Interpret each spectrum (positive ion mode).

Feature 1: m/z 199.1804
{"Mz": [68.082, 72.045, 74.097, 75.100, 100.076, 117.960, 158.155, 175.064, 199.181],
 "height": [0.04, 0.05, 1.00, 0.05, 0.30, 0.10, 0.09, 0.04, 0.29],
 "annotation": ["", "C3H6NO+", "C4H12N+", "", "C5H10NO+ loss of C6H13N", "", "C9H20NO+ loss of C2H3N", "", "C11H23N2O+ (precursor)"]}
Assignment: Likely formula C11H22N2O ([M+H]+, ion C11H23N2O+). Retention 662 s.
Candidates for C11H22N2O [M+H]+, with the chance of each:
3-cyclohexyl-1,1-diethylurea, CCN(CC)C(=O)NC1CCCCC1 19%
other 81%

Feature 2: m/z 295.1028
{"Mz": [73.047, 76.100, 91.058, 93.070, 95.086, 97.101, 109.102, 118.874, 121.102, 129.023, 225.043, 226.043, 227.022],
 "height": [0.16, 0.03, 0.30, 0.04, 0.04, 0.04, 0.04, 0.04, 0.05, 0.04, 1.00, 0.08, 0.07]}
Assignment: Reads as siloxane background ion. Retention 662 s.

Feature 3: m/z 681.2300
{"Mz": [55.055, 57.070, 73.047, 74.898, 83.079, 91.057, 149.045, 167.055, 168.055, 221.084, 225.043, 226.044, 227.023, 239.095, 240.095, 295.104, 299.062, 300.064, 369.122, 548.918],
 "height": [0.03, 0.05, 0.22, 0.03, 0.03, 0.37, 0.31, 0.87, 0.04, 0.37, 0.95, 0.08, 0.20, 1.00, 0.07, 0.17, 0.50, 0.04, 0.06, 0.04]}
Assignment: Reads as siloxane background ion. Retention 663 s.

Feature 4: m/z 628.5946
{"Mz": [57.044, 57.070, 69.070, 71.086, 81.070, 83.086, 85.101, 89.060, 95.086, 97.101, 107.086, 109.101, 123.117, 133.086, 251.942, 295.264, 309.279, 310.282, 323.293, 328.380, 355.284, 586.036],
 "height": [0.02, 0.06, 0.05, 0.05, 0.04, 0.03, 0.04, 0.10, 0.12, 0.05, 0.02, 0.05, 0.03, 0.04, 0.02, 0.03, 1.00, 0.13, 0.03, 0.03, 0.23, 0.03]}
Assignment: By mass alone: 97.101 C7H13+, 95.086 C7H11+, 89.060 C4H9O2+, 71.086 C5H11+, 69.070 C5H9+, 57.070 C4H9+. Retention 665 s.

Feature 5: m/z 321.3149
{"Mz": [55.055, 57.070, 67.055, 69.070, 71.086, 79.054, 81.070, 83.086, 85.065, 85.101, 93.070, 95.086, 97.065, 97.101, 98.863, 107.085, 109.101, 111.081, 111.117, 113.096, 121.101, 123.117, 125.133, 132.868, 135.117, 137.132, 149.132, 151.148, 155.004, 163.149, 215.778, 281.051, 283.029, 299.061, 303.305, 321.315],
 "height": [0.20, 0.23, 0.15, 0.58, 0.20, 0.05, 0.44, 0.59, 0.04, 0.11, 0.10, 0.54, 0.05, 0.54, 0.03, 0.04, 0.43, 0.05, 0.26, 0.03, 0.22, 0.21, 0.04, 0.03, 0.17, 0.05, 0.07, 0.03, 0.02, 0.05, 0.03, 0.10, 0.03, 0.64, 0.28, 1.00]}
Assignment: Neutral losses: H2O to 303.305. By mass alone: 163.149 C12H19+, 149.132 C11H17+, 137.132 C10H17+, 135.117 C10H15+, 125.133 C9H17+, 123.117 C9H15+, 121.101 C9H13+, 111.117 C8H15+, 111.081 C7H11O+, 109.101 C8H13+, 107.085 C8H11+, 97.101 C7H13+, 97.065 C6H9O+, 95.086 C7H11+, 93.070 C7H9+, 85.101 C6H13+, 85.065 C5H9O+, 83.086 C6H11+, 81.070 C6H9+, 79.054 C6H7+, 71.086 C5H11+, 69.070 C5H9+, 67.055 C5H7+, 57.070 C4H9+, 55.055 C4H7+. Retention 665 s.

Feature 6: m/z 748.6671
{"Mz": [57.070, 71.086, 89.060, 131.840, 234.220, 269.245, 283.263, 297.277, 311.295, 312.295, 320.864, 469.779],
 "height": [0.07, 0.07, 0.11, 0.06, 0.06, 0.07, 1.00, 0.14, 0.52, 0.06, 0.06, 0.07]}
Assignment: By mass alone: 89.060 C4H9O2+, 71.086 C5H11+, 57.070 C4H9+. Retention 667 s.

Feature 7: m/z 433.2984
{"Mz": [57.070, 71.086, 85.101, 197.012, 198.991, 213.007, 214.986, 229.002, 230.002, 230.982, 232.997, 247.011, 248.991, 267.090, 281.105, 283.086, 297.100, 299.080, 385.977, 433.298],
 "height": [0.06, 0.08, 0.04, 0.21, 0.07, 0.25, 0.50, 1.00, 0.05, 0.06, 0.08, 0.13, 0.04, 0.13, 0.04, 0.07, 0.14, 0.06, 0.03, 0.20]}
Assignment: By mass alone: 71.086 C5H11+, 57.070 C4H9+. Retention 668 s.

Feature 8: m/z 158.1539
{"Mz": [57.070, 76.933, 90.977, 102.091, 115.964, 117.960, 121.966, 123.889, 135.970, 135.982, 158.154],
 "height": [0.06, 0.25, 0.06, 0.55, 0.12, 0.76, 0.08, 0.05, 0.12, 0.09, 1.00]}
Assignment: Likely formula C9H19NO ([M+H]+, ion C9H20NO+). Retention 669 s.

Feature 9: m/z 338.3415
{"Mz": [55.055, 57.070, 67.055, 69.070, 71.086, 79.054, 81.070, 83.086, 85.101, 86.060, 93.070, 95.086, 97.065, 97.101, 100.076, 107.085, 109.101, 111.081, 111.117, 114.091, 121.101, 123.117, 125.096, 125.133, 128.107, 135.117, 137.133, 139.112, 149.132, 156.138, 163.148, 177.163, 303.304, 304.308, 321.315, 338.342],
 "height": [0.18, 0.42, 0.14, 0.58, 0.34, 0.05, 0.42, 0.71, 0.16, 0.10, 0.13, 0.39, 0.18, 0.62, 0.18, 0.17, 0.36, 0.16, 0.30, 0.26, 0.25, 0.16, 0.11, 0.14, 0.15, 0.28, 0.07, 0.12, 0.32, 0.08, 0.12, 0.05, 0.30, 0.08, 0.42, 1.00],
 "annotation": ["C4H7+", "C4H9+", "C5H7+", "C5H9+", "C5H11+", "C6H7+", "C6H9+", "C6H11+", "C6H13+", "C4H8NO+", "C7H9+", "C7H11+", "C6H9O+", "C7H13+", "C5H10NO+", "C8H11+", "C8H13+", "C7H11O+", "C8H15+", "C6H12NO+", "C9H13+", "C9H15+", "C8H13O+", "C9H17+", "C7H14NO+", "C10H15+", "C10H17+", "C9H15O+", "C11H17+", "C9H18NO+", "C12H19+", "C13H21+", "C22H39+ loss of H2O + NH3", "", "C22H41O+ loss of NH3", "C22H44NO+ (precursor)"]}
Assignment: Likely formula C22H43NO ([M+H]+, ion C22H44NO+). Class: Fatty Acyls. Retention 669 s.

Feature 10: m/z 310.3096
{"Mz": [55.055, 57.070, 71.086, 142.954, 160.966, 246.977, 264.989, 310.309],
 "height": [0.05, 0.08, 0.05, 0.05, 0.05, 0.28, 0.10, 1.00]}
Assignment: The ion is C20H40NO+. May be an in-source fragment. Retention 669 s.

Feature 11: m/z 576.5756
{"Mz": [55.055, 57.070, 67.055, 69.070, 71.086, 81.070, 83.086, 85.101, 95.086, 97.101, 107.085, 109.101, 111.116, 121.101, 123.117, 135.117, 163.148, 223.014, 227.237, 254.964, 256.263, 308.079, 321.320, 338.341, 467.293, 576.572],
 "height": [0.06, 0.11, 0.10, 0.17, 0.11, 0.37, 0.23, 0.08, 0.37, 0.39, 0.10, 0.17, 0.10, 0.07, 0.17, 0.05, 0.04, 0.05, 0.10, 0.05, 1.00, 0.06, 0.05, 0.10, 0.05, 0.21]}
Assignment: By mass alone: 135.117 C10H15+, 123.117 C9H15+, 121.101 C9H13+, 111.116 C8H15+, 109.101 C8H13+, 107.085 C8H11+, 97.101 C7H13+, 95.086 C7H11+, 85.101 C6H13+, 83.086 C6H11+, 81.070 C6H9+, 71.086 C5H11+, 69.070 C5H9+, 67.055 C5H7+, 57.070 C4H9+, 55.055 C4H7+. Retention 670 s.

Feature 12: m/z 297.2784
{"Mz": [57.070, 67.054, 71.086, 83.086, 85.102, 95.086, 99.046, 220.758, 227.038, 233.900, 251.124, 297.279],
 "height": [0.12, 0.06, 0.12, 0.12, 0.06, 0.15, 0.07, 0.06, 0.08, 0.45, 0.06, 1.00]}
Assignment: Best ion formula, uncertain: C19H37O2+. Retention 671 s.

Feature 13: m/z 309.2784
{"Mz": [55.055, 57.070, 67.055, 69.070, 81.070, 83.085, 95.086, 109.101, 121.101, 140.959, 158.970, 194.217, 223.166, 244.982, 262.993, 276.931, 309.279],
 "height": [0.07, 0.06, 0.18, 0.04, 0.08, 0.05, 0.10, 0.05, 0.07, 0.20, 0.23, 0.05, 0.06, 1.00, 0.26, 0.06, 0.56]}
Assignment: By mass alone: 121.101 C9H13+, 109.101 C8H13+, 95.086 C7H11+, 81.070 C6H9+, 67.055 C5H7+, 57.070 C4H9+, 55.055 C4H7+. Retention 671 s.

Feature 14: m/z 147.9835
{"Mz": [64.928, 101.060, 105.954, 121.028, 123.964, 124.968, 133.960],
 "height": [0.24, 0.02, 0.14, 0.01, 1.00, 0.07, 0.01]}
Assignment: Reads as inorganic or metal-containing ion. Retention 676 s.

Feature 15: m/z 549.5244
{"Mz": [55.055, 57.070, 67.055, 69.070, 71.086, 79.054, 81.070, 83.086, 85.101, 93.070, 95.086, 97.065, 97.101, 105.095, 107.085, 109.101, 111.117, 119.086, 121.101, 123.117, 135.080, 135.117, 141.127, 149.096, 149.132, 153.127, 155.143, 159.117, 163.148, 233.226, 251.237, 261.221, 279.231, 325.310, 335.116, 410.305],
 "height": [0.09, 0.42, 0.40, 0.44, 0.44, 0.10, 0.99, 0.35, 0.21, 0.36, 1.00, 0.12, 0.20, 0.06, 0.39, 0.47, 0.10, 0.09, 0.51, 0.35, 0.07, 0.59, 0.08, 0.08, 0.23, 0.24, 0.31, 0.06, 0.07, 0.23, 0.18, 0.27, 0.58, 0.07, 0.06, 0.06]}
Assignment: Ranked ion formulas (unconfirmed): C36H69O3+ 0.87. If C36H69O3+: assigned ions: 325.310 C21H41O2+, 261.221 C18H29O+, 251.237 C17H31O+, 233.226 C17H29+, 163.148 C12H19+, 159.117 C12H15+, 155.143 C10H19O+, 153.127 C10H17O+, 149.132 C11H17+, 149.096 C10H13O+, 141.127 C9H17O+, 135.117 C10H15+, 135.080 C9H11O+, 123.117 C9H15+, 121.101 C9H13+, 119.086 C9H11+, 111.117 C8H15+, 109.101 C8H13+, 107.085 C8H11+, 97.101 C7H13+, 97.065 C6H9O+, 95.086 C7H11+, 93.070 C7H9+, 85.101 C6H13+, 83.086 C6H11+, 81.070 C6H9+, 79.054 C6H7+, 71.086 C5H11+, 69.070 C5H9+, 67.055 C5H7+, 57.070 C4H9+, 55.055 C4H7+. Retention 679 s.

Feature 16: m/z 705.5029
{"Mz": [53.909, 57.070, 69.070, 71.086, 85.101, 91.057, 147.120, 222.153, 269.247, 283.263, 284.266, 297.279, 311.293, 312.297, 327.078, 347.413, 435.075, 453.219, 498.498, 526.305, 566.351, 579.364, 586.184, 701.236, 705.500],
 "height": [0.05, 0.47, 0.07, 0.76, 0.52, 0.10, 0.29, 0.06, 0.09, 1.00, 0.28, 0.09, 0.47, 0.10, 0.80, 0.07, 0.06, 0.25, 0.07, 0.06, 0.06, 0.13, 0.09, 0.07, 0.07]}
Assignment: By mass alone: 85.101 C6H13+, 71.086 C5H11+, 69.070 C5H9+, 57.070 C4H9+. Retention 684 s.

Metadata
MS platform: Q Exactive
This injection: run type: blank
Title: ABX 3D Mouse Plates 22-28
Keywords: 3DMouse
Accession: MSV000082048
